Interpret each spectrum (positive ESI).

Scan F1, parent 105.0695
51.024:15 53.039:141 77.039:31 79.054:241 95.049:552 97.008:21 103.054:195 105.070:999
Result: The ion is C8H9+. Retention time: 4.4 min.

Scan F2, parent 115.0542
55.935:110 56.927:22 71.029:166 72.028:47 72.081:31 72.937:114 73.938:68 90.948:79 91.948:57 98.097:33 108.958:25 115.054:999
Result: Likely inorganic or metal-containing ion. A better scan would help confirm this. Retention time: 4.4 min.

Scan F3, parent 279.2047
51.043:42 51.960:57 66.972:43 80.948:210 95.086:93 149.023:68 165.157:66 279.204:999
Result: The ion is C14H28N2NaO2+. This ion alone may not settle the call. Retention time: 4.2 min.

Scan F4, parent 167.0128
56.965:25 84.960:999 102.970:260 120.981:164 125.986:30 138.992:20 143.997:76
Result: Likely inorganic or metal-containing ion. Retention time: 4.5 min.

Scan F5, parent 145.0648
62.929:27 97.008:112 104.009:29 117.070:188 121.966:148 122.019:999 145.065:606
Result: The ion is C10H9O+. Possibly formed in the source. Much of the strong signal is not assigned to this ion. Retention time: 4.3 min.

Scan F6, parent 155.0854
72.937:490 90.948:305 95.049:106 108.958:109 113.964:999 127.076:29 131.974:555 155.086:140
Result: Best ion formula, uncertain: C12H11+. Possibly formed in the source. Much of the strong signal is not assigned to this ion. Retention time: 4.4 min.

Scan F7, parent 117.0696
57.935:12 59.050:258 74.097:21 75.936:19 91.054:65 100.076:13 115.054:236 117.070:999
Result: The ion is C9H9+. A better scan would help confirm this. Retention time: 4.4 min.

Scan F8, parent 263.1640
64.978:139 119.086:109[C9H11+] 122.994:40 147.081:85[C10H11O+] 161.096:114[C11H13O+] 165.092:69[C10H13O2+ (loss of C6H10O)] 185.133:49[C14H17+ (loss of C2H6O3)] 189.091:129[C12H13O2+ (loss of C4H10O)] 203.143:65[C14H19O+ (loss of C2H4O2)] 207.102:90[C12H15O3+ (loss of C4H8)] 215.219:88 246.295:40 263.164:999[C16H23O3+ (precursor)]
Result: The ion is C16H23O3+. Retention time: 4.4 min.

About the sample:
Source given for the study: environmental samples
Acquired on: Q Exactive
This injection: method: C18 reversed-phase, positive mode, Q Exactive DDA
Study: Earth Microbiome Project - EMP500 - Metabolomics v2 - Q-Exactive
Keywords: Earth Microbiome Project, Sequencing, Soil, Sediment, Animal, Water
